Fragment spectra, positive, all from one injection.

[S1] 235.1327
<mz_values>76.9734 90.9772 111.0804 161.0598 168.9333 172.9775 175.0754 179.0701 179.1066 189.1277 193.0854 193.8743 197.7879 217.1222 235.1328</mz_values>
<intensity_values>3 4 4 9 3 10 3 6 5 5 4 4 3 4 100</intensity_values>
The ion is C14H19O3+. Estimated probability 0.99. Eluted at 4.8 min.
Ranked candidates for C14H18O3 [M+H]+: Stiripentol, CC(C)(C)C(O)C=Cc1ccc2c(c1)OCO2 39%; 6-methoxy-3-pentyl-3H-2-benzofuran-1-one, CCCCCC1OC(=O)c2cc(OC)ccc21 4%; something else 57%
Peak assignments: 111.0804 C7H11O+; 161.0598 C10H9O2+ loss of C4H10O; 175.0754 C11H11O2+ loss of C3H8O; 179.0701 C10H11O3+ loss of C4H8; 179.1066 C11H15O2+ loss of C3H4O; 189.1277 C13H17O+ loss of CH2O2; 217.1222 C14H17O2+ loss of H2O; 235.1328 C14H19O3+ precursor

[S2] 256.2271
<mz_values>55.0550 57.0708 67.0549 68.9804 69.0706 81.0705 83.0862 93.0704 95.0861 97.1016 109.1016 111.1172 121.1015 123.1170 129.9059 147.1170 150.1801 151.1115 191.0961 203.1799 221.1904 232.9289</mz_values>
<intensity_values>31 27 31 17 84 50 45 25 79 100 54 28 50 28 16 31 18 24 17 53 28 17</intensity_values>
Ion C15H30NO2+, likely [M+NH4]+ of C15H26O2; structure open. Estimated probability 0.85. Eluted at 4.7 min.
Peak assignments: 55.0550 C4H7+; 57.0708 C4H9+; 67.0549 C5H7+; 69.0706 C5H9+; 81.0705 C6H9+; 83.0862 C6H11+; 93.0704 C7H9+; 95.0861 C7H11+; 97.1016 C7H13+; 109.1016 C8H13+; 111.1172 C8H15+; 121.1015 C9H13+; 123.1170 C9H15+; 203.1799 C15H23+ loss of 2 H2O + NH3; 221.1904 C15H25O+ loss of H2O + NH3

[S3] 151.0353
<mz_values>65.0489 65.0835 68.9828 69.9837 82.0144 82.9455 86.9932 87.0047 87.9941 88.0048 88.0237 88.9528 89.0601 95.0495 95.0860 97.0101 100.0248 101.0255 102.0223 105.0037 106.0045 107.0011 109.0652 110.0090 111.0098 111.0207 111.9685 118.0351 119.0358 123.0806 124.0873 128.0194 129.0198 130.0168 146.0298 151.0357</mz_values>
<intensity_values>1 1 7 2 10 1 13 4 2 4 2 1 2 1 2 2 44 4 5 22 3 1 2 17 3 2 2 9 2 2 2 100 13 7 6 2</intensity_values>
Probably not a sample metabolite as such: magnesium adduct ion, MgC5H7N2O2+. Estimated probability 0.79. Eluted at 4.8 min.

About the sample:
Instrument: Q Exactive
Study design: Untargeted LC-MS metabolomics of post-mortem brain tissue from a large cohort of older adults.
Sample: run type: blank
Dataset: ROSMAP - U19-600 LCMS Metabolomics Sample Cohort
Keywords: brain
